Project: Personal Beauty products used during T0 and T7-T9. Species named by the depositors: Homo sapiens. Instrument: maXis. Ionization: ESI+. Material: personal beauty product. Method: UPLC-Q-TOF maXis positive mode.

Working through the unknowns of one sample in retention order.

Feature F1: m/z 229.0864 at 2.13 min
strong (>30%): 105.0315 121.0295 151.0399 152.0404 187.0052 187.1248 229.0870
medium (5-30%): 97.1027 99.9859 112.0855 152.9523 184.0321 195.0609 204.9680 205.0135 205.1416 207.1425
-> Composition C14H13O3+; not identified further. A better scan would help confirm this. Much of the strong signal is not assigned to this ion.

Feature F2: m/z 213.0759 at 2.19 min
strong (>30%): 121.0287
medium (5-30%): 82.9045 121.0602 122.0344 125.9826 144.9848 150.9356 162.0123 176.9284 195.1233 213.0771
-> Ion formula probably C10H13O5+.
Structure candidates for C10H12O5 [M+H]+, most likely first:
- 2,3-dihydroxypropyl 2-hydroxybenzoate, O=C(OCC(O)CO)c1ccccc1O (22%)
- 2,3-dihydroxypropyl 4-hydroxybenzoate, O=C(OCC(O)CO)c1ccc(O)cc1 (5%)
- not listed (73%)
Peak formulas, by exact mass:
- 121.0287 C7H5O2+
- 213.0771 precursor

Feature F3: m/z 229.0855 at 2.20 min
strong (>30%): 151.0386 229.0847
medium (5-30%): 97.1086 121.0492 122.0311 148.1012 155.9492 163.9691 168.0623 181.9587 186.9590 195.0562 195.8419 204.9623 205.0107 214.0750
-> Composition C14H13O3+; not identified further. A better scan would help confirm this. Much of the strong signal is not assigned to this ion.

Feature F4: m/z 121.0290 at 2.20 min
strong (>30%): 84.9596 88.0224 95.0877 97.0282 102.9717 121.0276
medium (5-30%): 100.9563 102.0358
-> Ion formula probably C7H5O2+. Another ion of the same compound would help confirm this. Much of the strong signal is not assigned to this ion.

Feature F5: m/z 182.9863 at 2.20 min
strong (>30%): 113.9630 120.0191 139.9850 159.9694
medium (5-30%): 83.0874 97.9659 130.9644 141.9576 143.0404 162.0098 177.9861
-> Likely inorganic or metal-containing ion. A better scan would help confirm this.

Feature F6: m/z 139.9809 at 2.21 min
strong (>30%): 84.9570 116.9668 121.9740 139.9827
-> Likely inorganic or metal-containing ion. A better scan would help confirm this.

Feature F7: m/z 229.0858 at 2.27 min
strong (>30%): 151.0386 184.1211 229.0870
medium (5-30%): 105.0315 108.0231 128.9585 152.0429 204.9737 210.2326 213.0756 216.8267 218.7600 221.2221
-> Likely formula C14H12O3 ([M+H]+, ion C14H13O3+). Much of the strong signal is not assigned to this ion.

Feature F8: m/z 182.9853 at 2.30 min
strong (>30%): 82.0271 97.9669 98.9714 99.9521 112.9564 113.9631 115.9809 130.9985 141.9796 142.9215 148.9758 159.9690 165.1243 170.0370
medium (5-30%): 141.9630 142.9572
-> Likely inorganic or metal-containing ion. A better scan would help confirm this.

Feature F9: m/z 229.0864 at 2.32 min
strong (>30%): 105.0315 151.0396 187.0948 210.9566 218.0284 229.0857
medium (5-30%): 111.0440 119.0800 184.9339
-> Ion formula probably C14H13O3+.

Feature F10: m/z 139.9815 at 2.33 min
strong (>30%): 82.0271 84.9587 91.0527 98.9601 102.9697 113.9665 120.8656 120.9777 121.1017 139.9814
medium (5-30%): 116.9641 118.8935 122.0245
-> Likely inorganic or metal-containing ion. A better scan would help confirm this.

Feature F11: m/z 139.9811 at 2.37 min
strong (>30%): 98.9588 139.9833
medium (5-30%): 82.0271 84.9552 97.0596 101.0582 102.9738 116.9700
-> Likely inorganic or metal-containing ion. A better scan would help confirm this.

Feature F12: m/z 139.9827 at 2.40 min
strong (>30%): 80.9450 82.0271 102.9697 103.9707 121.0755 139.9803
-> Likely inorganic or metal-containing ion. A better scan would help confirm this.

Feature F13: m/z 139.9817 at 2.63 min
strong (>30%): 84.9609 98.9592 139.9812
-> Likely inorganic or metal-containing ion. A better scan would help confirm this.

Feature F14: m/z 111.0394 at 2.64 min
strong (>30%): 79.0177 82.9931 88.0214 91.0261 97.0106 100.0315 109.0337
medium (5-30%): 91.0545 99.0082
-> No confident match or formula.

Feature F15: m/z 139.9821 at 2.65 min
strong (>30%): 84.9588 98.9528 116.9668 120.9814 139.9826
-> Likely inorganic or metal-containing ion. A better scan would help confirm this.

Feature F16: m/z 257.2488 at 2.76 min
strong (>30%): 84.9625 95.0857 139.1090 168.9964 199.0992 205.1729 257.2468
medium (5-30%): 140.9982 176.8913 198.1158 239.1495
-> Ion formula probably C16H33O2+. A better scan would help confirm this. Much of the strong signal is not assigned to this ion.
